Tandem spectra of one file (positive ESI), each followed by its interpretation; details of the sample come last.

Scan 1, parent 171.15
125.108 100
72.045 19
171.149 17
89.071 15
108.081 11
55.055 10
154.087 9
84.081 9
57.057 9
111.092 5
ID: By mass alone: 125.108 C7H13N2+, 89.071 C3H9N2O+, 84.081 C5H10N+, 72.045 C3H6NO+, 55.055 C4H7+. Observed at 19.5 min.

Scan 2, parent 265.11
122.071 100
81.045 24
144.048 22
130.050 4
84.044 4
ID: By mass alone: 122.071 C6H8N3+, 81.045 C4H5N2+. Observed at 19.4 min.

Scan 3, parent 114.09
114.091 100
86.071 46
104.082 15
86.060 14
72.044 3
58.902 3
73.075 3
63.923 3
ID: By mass alone: 86.071 C3H8N3+, 86.060 C4H8NO+, 72.044 C3H6NO+. Observed at 19.4 min.

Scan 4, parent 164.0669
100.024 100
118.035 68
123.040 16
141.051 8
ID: Probably not a sample metabolite as such: magnesium adduct ion, MgC6H10N3O+. (p = 0.56). Observed at 19.4 min.

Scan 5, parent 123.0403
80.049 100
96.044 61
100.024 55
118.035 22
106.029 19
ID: Unassigned. Observed at 19.5 min.

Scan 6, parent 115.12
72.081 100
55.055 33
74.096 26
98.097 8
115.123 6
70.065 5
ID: No annotation. Observed at 19.4 min.

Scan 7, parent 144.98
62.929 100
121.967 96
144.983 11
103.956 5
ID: Likely inorganic or metal-containing ion. (p = 0.80). Observed at 19.6 min.

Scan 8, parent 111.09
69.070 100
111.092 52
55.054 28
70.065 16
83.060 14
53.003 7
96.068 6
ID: By mass alone: 83.060 C4H7N2+, 70.065 C4H8N+, 69.070 C5H9+, 55.054 C4H7+. Observed at 19.3 min.

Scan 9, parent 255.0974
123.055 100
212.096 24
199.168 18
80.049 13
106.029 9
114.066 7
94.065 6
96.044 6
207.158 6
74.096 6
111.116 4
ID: By mass alone: 96.044 C5H6NO+, 94.065 C6H8N+, 80.049 C5H6N+, 74.096 C4H12N+. Observed at 19.3 min.

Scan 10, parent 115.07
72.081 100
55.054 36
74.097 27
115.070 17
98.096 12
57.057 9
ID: No confident match or formula. Observed at 19.5 min.

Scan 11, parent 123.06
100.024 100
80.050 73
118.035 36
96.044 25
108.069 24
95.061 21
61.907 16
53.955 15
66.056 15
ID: Unassigned. Observed at 19.2 min.

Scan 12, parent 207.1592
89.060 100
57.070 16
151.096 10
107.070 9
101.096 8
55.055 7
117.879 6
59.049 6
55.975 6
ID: By mass alone: 101.096 C6H13O+, 89.060 C4H9O2+, 59.049 C3H7O+, 57.070 C4H9+. Observed at 19.2 min.

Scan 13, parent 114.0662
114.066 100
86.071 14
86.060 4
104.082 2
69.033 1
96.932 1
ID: By mass alone: 86.071 C3H8N3+, 86.060 C4H8NO+, 69.033 C4H5O+. Observed at 19.3 min.

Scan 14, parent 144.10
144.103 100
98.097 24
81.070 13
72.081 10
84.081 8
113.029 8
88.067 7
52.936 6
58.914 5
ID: By mass alone: 81.070 C6H9+, 72.081 C4H10N+. Observed at 19.6 min.

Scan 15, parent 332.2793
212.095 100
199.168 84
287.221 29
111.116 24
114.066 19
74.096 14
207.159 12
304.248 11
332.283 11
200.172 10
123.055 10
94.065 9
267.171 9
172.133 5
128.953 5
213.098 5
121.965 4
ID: By mass alone: 172.133 C9H18NO2+, 94.065 C6H8N+, 74.096 C4H12N+. Observed at 19.6 min.

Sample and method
Source: Homo sapiens
MS platform: Q Exactive
Material: urine
Clinical group: resistant hypertension patients
Method: pHILIC, Q Exactive, positive mode MS/MS
Extract: chloroform/methanol/water (1:3:1)
Smoking: NonSmoker
Dataset: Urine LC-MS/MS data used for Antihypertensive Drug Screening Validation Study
